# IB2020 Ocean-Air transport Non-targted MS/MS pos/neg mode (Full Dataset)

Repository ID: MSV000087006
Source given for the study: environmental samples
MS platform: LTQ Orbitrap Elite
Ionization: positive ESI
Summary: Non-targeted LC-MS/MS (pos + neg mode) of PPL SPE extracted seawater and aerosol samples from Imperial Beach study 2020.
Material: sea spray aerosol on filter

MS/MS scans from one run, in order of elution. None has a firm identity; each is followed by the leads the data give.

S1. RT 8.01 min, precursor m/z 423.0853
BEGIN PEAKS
    423.0846 (70) precursor
    406.0775 (15)
    405.0742 (100)
    395.0900 (29) C25H15O5+ (CO lost)
    381.0743 (15) C24H13O5+ (C2H2O lost)
    379.0952 (12) C25H15O4+ (CO2 lost)
    378.0828 (5)
    377.0795 (38) C25H13O4+ (CH2O2 lost)
    366.0508 (4)
    361.0847 (20) C25H13O3+ (CH2O3 lost)
    353.0796 (5) C23H13O4+ (C3H2O2 lost)
    349.0845 (4) C24H13O3+ (C2H2O3 lost)
    337.0845 (5) C23H13O3+ (C3H2O3 lost)
END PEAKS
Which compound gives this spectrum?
Best ion formula, uncertain: C26H15O6+.

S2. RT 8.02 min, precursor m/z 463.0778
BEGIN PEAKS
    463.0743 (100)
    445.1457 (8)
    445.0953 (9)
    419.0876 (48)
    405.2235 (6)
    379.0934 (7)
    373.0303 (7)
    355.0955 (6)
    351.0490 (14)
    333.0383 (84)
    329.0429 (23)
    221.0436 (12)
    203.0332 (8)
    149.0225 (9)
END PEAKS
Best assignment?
Losses from the precursor: CO2 to 419.0876. Candidate ion formulas, none certain: C26H16NaO7+ (77% of fragment height).

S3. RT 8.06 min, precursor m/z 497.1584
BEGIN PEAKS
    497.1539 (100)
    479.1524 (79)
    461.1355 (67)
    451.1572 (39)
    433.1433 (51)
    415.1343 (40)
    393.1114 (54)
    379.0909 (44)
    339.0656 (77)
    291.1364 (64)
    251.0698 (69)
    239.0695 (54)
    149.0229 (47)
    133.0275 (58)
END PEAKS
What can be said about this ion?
Losses from the precursor: 2 H2O to 461.1355, CH2O2 + H2O to 433.1433.

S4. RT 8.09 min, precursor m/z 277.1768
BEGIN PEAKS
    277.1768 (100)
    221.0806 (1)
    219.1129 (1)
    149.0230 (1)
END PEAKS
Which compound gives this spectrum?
Ion formula C15H26NaO3+; adduct and structure open. This ion alone may not settle the call.

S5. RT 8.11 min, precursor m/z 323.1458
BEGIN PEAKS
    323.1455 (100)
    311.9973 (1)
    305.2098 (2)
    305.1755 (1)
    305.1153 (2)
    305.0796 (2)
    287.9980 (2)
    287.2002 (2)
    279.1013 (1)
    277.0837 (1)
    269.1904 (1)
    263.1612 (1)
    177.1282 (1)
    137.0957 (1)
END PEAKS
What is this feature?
Best ion formula, uncertain: C15H24NaO6+. A better scan would help confirm this.

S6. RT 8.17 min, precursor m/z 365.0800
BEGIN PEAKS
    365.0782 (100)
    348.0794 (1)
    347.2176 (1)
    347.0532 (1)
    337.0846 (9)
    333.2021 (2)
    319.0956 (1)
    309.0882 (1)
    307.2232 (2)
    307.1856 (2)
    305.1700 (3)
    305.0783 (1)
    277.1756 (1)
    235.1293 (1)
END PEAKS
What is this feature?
Ion formula C24H13O4+; adduct and structure open. Possibly formed in the source.

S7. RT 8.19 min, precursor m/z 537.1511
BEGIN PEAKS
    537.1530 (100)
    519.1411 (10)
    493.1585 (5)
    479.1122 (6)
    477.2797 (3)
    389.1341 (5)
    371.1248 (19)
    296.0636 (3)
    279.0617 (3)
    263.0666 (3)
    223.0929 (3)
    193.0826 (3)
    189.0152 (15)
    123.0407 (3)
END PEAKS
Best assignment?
Losses from the precursor: H2O to 519.1411. Candidate ion formulas, none certain: C30H26NaO8+ (86% of fragment height). Top candidate: [M+Na]+ of C30H26O8. Assuming C30H26NaO8+: main product ions: 519.1411 C30H24NaO7+, 493.1585 C29H26NaO6+, 389.1341 C22H22NaO5+, 371.1248 C22H20NaO4+, 279.0617 C15H12NaO4+, 263.0666 C15H12NaO3+, 223.0929 C10H16NaO4+, 193.0826 C9H14NaO3+, 189.0152 C8H6NaO4+, 123.0407 C5H8NaO2+.

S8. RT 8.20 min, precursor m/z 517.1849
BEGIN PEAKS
    397.1054 (77) C25H17O5+
    393.1113 (28)
    365.1155 (26) C25H17O3+
    353.1135 (44)
    349.1228 (26)
    267.1002 (33) C17H15O3+
    257.0790 (27) C15H13O4+
    255.0647 (32) C15H11O4+
    239.0692 (38) C15H11O3+
    227.1059 (45) C15H15O2+
    213.0903 (37) C14H13O2+
    211.0746 (33) C14H11O2+
    149.0230 (100) C8H5O3+
    83.0486 (34) C5H7O+
END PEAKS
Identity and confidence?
C30H29O8+; most likely C30H28O8 as [M+H]+. No structure assigned.
